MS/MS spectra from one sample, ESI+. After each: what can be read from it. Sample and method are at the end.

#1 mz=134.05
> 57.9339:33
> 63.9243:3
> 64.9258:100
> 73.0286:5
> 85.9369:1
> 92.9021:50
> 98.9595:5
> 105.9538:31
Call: Reads as inorganic or metal-containing ion. Confidence 0.80. Observed at 19.2 min.

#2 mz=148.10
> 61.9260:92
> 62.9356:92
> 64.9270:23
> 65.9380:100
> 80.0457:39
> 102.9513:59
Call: Reads as inorganic or metal-containing ion. Confidence 0.80. Observed at 19.2 min.

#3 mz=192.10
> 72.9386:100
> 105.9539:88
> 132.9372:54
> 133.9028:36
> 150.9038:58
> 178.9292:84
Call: Reads as inorganic or metal-containing ion. This scan alone may not settle the call. Confidence 0.78. Observed at 19.2 min.

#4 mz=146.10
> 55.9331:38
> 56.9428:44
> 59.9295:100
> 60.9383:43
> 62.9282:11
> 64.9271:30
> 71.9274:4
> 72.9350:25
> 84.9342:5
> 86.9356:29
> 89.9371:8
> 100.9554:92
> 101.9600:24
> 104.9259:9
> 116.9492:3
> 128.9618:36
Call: Reads as inorganic or metal-containing ion. Confidence 0.80. Observed at 19.2 min.

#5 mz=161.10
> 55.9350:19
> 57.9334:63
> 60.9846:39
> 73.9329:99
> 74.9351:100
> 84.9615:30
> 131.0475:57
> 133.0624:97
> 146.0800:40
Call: Reads as inorganic or metal-containing ion. This scan alone may not settle the call. Confidence 0.78. Observed at 19.2 min.

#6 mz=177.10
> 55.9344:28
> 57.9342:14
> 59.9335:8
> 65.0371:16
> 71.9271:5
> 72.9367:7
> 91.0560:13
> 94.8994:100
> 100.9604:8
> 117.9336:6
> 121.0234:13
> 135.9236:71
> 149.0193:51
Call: Reads as inorganic or metal-containing ion. This scan alone may not settle the call. Confidence 0.78. Observed at 19.2 min.

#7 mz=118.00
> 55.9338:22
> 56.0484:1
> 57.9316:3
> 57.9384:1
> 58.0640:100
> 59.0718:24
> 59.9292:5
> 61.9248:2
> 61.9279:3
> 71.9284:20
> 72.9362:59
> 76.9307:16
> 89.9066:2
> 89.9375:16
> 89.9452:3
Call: Reads as inorganic or metal-containing ion. Confidence 0.80. Observed at 19.2 min.

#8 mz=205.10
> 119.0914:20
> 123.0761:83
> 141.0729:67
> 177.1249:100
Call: Reads as inorganic or metal-containing ion. This scan alone may not settle the call. Confidence 0.78. Observed at 19.2 min.

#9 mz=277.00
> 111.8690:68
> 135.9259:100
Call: Reads as inorganic or metal-containing ion. This scan alone may not settle the call. Confidence 0.78. Observed at 19.2 min.

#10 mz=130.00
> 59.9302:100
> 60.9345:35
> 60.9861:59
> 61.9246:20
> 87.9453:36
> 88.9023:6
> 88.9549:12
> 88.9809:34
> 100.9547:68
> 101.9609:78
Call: Reads as inorganic or metal-containing ion. Confidence 0.80. Observed at 19.2 min.

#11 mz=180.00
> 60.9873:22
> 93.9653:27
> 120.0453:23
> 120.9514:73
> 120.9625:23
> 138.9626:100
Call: Reads as inorganic or metal-containing ion. Confidence 0.80. Observed at 19.2 min.

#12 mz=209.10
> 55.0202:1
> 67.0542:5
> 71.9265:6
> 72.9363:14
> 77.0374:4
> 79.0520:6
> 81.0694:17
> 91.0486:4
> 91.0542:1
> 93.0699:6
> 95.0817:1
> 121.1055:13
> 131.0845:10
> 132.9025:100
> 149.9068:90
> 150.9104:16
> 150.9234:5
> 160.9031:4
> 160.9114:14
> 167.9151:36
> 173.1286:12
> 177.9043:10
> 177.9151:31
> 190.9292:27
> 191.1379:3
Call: Reads as inorganic or metal-containing ion. Confidence 0.80. Observed at 19.2 min.

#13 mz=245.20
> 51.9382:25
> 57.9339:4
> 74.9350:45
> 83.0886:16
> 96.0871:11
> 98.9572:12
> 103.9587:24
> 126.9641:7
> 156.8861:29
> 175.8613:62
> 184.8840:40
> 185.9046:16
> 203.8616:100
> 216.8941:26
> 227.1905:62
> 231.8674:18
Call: Reads as inorganic or metal-containing ion. This scan alone may not settle the call. Confidence 0.78. The spectrum may be mixed. Observed at 19.2 min.

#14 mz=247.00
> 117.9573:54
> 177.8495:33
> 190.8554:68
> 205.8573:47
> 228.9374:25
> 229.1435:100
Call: Reads as inorganic or metal-containing ion. This scan alone may not settle the call. Confidence 0.78. Observed at 19.2 min.

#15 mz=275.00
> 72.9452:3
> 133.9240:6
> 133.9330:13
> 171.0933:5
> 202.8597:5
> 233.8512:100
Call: Reads as inorganic or metal-containing ion. This scan alone may not settle the call. Confidence 0.78. Observed at 19.2 min.

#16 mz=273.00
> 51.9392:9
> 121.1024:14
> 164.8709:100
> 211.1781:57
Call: Reads as inorganic or metal-containing ion. This scan alone may not settle the call. Confidence 0.78. Observed at 19.3 min.

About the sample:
Organism or sample type: Mus musculus
Instrument: ABI Sciex 5600 TripleTOF
Material: serum
Treatment: none (chow diet)
Genotype: wild type
Sample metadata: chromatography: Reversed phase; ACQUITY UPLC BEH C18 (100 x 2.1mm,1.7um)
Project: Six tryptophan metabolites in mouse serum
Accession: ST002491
